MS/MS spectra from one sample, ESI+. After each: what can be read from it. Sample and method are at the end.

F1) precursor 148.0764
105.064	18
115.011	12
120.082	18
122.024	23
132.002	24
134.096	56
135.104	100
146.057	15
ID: Tentative composition C9H10NO+. Possibly formed in the source. Some main peaks are unassigned, so the spectrum may be mixed. It comes off at 1.7 min.

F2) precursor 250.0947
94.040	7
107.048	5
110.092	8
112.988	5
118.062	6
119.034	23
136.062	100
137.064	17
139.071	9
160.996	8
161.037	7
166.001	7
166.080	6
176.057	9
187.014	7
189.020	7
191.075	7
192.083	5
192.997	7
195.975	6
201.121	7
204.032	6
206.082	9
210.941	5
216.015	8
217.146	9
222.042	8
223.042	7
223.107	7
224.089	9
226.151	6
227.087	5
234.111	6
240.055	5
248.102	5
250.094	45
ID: C10H12N5O3+; most likely C10H11N5O3 as [M+H]+. No structure assigned. This scan alone may not settle the call. It comes off at 0.7 min.
Assigned peaks: 94.040 C4H4N3+ (loss of C6H8N2O3); 107.048 C7H7O+ (loss of C3H5N5O2); 118.062 C3H8N3O2+ (loss of C7H4N2O); 119.034 C5H3N4+ (loss of C5H9NO3); 136.062 C5H6N5+ (loss of C5H6O3); 176.057 C7H6N5O+ (loss of C3H6O2); 250.094 precursor

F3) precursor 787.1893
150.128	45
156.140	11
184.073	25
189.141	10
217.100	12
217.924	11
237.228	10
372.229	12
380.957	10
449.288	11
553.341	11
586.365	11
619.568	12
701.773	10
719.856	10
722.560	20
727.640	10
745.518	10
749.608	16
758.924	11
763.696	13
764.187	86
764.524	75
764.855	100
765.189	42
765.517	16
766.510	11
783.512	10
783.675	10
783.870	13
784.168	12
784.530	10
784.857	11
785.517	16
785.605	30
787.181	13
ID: Low-mass fragments fit 156.140 C9H18NO+, 150.128 C10H16N+. Formula: undetermined. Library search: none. It comes off at 14.0 min.

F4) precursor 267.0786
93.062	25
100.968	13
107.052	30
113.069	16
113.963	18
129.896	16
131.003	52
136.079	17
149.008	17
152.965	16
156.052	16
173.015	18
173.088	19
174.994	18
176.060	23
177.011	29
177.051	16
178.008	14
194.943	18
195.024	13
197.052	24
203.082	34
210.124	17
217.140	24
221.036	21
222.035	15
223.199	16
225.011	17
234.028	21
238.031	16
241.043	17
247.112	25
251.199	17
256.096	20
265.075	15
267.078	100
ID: Tentative composition C10H16N2NaO3S+. This scan alone may not settle the call. It comes off at 0.8 min.

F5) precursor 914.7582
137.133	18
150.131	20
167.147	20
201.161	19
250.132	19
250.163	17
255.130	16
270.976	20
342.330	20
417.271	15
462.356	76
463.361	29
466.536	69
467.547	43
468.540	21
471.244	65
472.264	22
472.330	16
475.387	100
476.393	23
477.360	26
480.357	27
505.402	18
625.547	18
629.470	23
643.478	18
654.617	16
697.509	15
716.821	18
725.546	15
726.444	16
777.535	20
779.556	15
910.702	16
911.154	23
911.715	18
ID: Low-mass fragments fit 137.133 C10H17+. Formula: undetermined. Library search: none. It comes off at 13.3 min.

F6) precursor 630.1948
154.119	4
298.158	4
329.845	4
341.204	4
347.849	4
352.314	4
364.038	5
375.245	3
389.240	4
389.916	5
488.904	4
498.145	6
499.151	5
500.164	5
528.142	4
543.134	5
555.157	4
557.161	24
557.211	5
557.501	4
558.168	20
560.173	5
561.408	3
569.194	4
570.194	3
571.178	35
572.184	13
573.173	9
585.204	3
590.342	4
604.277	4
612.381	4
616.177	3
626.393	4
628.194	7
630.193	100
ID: Mass differences fit C2H5NO2 to 555.157, C5H8O4 to 498.145. Formula: undetermined. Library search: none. It comes off at 9.1 min.

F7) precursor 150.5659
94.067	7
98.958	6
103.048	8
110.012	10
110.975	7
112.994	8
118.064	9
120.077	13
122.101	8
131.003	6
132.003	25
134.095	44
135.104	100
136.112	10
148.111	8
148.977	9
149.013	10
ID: Formula: undetermined. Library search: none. It comes off at 2.5 min.

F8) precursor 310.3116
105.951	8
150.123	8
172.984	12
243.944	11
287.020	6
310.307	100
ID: Tentative composition C20H40NO+. Possibly formed in the source. It comes off at 14.3 min.

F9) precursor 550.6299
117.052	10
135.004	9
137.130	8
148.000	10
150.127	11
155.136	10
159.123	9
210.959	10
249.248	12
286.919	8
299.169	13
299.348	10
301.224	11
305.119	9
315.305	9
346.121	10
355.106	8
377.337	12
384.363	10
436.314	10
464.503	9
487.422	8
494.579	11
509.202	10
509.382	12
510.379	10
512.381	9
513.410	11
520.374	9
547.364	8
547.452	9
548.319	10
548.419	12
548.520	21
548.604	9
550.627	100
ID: Tentative composition C38H80N+. It comes off at 13.7 min.

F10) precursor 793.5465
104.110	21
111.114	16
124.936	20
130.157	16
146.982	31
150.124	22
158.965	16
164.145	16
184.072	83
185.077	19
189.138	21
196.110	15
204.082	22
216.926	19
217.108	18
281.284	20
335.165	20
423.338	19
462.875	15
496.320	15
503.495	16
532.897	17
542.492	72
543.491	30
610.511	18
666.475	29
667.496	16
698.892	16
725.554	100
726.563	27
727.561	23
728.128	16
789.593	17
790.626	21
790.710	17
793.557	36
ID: Low-mass fragments fit 130.157 C8H20N+. Formula: undetermined. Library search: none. It comes off at 13.2 min.

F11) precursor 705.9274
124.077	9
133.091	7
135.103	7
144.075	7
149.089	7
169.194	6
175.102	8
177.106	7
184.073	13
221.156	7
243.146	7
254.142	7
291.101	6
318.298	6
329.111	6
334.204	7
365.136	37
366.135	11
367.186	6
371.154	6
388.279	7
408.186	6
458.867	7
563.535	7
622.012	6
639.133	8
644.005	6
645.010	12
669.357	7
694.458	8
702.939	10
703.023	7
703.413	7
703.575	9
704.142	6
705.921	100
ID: Low-mass fragments fit 169.194 C12H25+, 144.075 C5H10N3O2+, 124.077 C7H10NO+. Formula: undetermined. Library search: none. It comes off at 9.7 min.

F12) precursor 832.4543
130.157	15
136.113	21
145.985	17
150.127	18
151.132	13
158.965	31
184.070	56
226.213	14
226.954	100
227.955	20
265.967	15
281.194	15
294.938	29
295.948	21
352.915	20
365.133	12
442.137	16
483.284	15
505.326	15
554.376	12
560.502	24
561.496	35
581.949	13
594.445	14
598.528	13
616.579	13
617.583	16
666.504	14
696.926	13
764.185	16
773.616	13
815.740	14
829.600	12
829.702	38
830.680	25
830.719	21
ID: Low-mass fragments fit 136.113 C9H14N+, 130.157 C8H20N+. Formula: undetermined. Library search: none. It comes off at 13.8 min.

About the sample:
Species: Streptococcus parasanguinis
MS platform: maXis
This injection: material: biofilm extract
Data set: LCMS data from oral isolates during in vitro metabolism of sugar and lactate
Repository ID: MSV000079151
